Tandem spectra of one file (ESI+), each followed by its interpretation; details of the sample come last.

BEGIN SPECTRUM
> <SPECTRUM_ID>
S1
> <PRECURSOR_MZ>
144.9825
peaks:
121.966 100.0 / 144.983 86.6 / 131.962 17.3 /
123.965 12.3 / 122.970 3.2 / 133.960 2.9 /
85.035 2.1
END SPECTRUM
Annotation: Reads as inorganic or metal-containing ion. (p = 0.80). Observed at 14.0 min.

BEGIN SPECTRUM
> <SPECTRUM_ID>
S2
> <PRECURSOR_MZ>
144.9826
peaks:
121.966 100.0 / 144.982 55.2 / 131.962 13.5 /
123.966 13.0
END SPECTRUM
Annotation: Reads as inorganic or metal-containing ion. This scan alone may not settle the call. (p = 0.78). Observed at 14.0 min.

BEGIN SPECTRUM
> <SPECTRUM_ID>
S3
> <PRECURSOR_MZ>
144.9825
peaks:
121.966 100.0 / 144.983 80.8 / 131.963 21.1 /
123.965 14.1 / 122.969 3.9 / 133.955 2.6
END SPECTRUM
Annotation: Reads as inorganic or metal-containing ion. (p = 0.80). Observed at 14.0 min.

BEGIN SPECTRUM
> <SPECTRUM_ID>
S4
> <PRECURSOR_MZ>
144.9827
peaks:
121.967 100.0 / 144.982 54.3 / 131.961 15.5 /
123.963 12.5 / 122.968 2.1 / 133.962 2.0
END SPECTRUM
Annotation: Reads as inorganic or metal-containing ion. (p = 0.80). Observed at 14.0 min.

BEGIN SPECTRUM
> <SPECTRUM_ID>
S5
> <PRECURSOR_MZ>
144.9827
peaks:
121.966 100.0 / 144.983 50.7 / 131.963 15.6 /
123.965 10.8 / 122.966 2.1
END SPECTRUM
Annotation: Reads as inorganic or metal-containing ion. This scan alone may not settle the call. (p = 0.78). Observed at 14.0 min.

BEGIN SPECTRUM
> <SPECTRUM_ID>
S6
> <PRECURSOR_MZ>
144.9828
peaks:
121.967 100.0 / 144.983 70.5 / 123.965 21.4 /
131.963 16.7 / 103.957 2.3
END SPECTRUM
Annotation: Reads as inorganic or metal-containing ion. (p = 0.80). Observed at 14.0 min.

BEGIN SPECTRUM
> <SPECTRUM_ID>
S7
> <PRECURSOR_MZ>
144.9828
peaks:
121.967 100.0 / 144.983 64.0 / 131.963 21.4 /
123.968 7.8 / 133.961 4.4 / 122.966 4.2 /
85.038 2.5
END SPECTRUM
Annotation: Reads as inorganic or metal-containing ion. (p = 0.80). Observed at 14.1 min.

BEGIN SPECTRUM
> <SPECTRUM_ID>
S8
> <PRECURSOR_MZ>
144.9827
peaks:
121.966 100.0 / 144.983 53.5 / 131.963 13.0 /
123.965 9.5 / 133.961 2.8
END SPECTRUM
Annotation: Reads as inorganic or metal-containing ion. This scan alone may not settle the call. (p = 0.78). Observed at 14.2 min.

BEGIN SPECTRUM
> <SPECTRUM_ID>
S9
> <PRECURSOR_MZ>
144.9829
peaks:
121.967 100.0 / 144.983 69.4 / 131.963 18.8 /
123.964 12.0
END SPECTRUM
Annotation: Reads as inorganic or metal-containing ion. This scan alone may not settle the call. (p = 0.76). Observed at 14.2 min.

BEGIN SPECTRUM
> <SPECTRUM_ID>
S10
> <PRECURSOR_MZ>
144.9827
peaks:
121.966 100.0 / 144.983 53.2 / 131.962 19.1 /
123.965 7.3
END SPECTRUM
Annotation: Reads as inorganic or metal-containing ion. This scan alone may not settle the call. (p = 0.78). Observed at 14.2 min.

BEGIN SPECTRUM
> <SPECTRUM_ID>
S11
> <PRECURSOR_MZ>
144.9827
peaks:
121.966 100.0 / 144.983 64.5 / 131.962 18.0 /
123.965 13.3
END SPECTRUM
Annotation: Reads as inorganic or metal-containing ion. This scan alone may not settle the call. (p = 0.74). Observed at 14.2 min.

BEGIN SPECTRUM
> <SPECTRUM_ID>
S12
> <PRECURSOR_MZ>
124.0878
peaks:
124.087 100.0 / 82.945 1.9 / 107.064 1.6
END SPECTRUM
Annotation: Best ion formula, uncertain: C6H10N3+. This scan alone may not settle the call. Observed at 14.3 min.

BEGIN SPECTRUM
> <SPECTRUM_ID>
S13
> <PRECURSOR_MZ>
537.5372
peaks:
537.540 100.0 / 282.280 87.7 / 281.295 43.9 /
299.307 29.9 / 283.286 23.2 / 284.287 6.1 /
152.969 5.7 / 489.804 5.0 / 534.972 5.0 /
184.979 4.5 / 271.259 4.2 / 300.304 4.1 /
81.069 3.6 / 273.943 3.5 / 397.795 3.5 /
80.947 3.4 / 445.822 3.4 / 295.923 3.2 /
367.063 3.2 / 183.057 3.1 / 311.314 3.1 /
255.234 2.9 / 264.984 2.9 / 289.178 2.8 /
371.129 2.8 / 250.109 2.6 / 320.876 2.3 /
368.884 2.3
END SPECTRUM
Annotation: Ranked ion formulas (unconfirmed): C34H69N2O2+ 0.23. Observed at 14.3 min.

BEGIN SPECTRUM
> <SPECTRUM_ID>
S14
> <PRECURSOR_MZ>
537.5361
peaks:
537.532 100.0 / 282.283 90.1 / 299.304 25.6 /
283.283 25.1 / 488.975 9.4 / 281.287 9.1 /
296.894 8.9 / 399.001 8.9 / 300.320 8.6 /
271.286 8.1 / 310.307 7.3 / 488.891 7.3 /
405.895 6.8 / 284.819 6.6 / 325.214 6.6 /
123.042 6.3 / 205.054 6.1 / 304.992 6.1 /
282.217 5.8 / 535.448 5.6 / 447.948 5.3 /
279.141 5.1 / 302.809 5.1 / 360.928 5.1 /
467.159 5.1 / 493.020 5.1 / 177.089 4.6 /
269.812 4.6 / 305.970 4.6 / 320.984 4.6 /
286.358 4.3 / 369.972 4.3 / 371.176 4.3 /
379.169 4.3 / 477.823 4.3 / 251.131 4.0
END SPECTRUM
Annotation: Best ion formula, uncertain: C34H69N2O2+. Observed at 14.3 min.

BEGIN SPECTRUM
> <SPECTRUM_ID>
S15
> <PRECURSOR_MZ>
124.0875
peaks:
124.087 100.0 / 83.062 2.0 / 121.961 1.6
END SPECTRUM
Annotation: The ion is C6H10N3+. This scan alone may not settle the call. Observed at 14.3 min.

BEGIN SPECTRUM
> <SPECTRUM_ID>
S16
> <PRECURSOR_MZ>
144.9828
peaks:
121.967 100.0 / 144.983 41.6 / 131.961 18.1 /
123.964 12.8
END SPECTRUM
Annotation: Reads as inorganic or metal-containing ion. This scan alone may not settle the call. (p = 0.76). Observed at 14.3 min.

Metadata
Organism or sample type: Citrus medica
Instrument: maXis 4G
This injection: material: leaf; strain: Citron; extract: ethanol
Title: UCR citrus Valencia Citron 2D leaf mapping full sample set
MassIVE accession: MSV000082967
